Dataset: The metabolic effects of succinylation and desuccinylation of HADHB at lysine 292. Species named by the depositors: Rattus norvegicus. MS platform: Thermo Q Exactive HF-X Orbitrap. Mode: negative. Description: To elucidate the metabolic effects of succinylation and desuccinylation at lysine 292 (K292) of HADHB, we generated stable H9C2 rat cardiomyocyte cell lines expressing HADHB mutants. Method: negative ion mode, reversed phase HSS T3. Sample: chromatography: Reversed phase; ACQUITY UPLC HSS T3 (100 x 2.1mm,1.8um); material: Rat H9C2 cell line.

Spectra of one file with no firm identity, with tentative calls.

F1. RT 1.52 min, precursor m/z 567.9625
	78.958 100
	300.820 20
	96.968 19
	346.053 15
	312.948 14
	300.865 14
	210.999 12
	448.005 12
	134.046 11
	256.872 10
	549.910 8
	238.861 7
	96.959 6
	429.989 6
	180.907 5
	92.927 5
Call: Likely inorganic or metal-containing ion. Confidence 0.80.

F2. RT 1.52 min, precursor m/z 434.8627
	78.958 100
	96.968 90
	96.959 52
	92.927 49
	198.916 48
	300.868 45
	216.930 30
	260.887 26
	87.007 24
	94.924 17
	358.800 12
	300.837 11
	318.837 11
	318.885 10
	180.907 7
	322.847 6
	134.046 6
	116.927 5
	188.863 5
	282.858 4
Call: Likely inorganic or metal-containing ion. Confidence 0.80.

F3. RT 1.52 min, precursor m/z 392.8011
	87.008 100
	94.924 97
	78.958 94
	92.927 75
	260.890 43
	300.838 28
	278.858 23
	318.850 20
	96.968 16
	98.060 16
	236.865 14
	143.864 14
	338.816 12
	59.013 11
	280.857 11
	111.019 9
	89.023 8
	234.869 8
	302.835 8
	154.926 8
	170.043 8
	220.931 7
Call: Likely inorganic or metal-containing ion. Confidence 0.80.

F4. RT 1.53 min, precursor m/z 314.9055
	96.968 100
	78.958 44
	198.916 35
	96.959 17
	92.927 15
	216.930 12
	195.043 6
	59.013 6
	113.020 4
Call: Likely inorganic or metal-containing ion. Confidence 0.80.

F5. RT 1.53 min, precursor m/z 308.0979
	87.007 100 C3H3O3-
	78.958 58
	210.999 21
	134.046 18 C4H8NO4- (C7H10O5 lost)
	59.013 18 C2H3O2-
	98.060 17 C5H8NO-
	96.968 14
	170.046 12
	92.927 11
	188.865 6
	128.035 5 C5H6NO3- (C6H12O6 lost)
	143.046 5
	230.853 5
	292.813 4
Call: Tentatively N-acetylneuraminate, CC(=O)NC1C(O)CC(O)(C(=O)O)OC1C(O)C(O)CO or a related isomer (C11H19NO9, [M-H]-). Class: Organooxygen compounds. Confidence 0.69.
Possible structures for C11H19NO9 [M-H]- (probability): 0.30 N-acetylneuraminate, CC(=O)NC1C(O)CC(O)(C(=O)O)OC1C(O)C(O)CO; 0.25 Aceneuramic acid, CC(=O)NC(C(O)CC(=O)C(=O)O)C(O)C(O)C(O)CO; 0.07 CC(=O)NC(O)(CC(=O)C(=O)O)CC(O)C(O)C(O)CO; 0.07 CC(=O)NC1C(O)CC2(OC1C(O)C(O)CO)OC2(O)O; 0.04 O=CCNC(C(O)CC(=O)C(=O)O)C(O)C(O)C(O)CO; 0.27 something else

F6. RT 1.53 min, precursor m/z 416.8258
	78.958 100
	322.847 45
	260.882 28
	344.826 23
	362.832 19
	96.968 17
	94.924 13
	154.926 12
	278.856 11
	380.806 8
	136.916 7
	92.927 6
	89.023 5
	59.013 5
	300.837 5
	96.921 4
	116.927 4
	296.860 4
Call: Likely inorganic or metal-containing ion. Confidence 0.80.

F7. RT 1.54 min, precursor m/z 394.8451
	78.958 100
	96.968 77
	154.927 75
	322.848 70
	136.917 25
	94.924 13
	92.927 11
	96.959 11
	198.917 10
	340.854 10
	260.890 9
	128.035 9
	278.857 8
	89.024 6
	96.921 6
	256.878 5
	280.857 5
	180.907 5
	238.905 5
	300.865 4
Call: Likely inorganic or metal-containing ion. Confidence 0.80.

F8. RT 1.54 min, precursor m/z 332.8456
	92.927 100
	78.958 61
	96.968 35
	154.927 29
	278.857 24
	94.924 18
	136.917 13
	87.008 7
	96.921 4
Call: Likely inorganic or metal-containing ion. Confidence 0.80.

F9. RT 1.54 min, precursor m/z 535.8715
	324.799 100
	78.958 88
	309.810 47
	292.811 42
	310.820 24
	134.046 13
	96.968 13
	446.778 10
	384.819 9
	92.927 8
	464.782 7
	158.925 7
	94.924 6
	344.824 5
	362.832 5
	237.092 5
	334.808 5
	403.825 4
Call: Likely inorganic or metal-containing ion. Confidence 0.80.

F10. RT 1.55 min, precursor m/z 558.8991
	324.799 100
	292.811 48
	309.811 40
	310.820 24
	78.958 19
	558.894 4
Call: Likely inorganic or metal-containing ion. Confidence 0.80.

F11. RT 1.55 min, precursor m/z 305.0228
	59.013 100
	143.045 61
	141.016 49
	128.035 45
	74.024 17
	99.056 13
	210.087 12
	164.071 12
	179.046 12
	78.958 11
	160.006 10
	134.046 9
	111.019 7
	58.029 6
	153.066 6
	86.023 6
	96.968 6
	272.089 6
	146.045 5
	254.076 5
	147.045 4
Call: Fragments with one fitting formula: 111.019 C4H3N2O2-, 99.056 C4H7N2O-, 86.023 C3H4NO2-, 74.024 C2H4NO2-, 59.013 C2H3O2-, 58.029 C2H4NO-. No confident formula. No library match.

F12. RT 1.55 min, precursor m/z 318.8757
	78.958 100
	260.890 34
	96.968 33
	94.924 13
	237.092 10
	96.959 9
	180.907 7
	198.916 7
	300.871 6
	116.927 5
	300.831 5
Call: Likely inorganic or metal-containing ion. This scan alone may not settle the call. Confidence 0.78.

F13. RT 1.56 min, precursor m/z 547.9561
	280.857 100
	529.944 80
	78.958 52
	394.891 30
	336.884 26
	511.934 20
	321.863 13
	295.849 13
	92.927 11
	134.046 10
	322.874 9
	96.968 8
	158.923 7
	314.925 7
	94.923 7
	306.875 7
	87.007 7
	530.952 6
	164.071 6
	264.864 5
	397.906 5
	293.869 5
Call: Likely inorganic or metal-containing ion. Confidence 0.80.

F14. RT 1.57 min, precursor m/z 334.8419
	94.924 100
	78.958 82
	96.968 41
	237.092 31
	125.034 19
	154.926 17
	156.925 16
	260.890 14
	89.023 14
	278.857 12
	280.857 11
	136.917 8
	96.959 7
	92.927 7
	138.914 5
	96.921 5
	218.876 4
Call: Likely inorganic or metal-containing ion. Confidence 0.80.

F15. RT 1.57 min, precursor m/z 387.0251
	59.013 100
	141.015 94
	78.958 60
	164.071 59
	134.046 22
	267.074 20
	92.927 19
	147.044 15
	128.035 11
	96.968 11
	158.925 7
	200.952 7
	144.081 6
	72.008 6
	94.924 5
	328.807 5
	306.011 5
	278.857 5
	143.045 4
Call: Reads as salt cluster ion (C10H15O10Na4-). Confidence 0.71.

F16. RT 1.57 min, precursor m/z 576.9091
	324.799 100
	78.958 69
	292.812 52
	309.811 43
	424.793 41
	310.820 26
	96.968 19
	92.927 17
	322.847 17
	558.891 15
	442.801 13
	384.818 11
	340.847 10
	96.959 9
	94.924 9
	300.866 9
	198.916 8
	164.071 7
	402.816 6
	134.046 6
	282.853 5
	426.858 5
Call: Likely inorganic or metal-containing ion. Confidence 0.80.

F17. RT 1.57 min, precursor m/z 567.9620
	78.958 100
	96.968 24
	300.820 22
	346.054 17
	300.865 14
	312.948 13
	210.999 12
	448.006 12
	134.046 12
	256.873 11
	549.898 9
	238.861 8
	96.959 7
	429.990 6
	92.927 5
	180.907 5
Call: Likely inorganic or metal-containing ion. Confidence 0.80.

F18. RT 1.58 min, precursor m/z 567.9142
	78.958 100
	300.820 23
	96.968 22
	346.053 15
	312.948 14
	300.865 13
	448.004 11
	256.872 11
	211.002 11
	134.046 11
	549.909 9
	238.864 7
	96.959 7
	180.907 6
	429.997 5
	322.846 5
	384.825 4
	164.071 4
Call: Likely inorganic or metal-containing ion. Confidence 0.80.

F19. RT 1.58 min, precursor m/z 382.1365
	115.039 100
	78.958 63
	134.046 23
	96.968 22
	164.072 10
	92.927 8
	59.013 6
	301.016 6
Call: Fragments with one fitting formula: 115.039 C5H7O3-, 59.013 C2H3O2-. No confident formula. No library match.

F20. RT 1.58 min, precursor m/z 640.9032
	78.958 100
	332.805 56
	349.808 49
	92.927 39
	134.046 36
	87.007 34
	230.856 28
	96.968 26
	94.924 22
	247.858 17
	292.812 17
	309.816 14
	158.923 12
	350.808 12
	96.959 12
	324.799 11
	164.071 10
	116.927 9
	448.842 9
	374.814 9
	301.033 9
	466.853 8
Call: Likely inorganic or metal-containing ion. Confidence 0.80.

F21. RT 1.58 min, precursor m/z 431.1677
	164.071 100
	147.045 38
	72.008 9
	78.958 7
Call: No confident formula. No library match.

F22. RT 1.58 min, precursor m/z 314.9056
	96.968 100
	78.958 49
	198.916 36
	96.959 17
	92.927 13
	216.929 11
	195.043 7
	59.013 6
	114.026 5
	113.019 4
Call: Likely inorganic or metal-containing ion. Confidence 0.80.
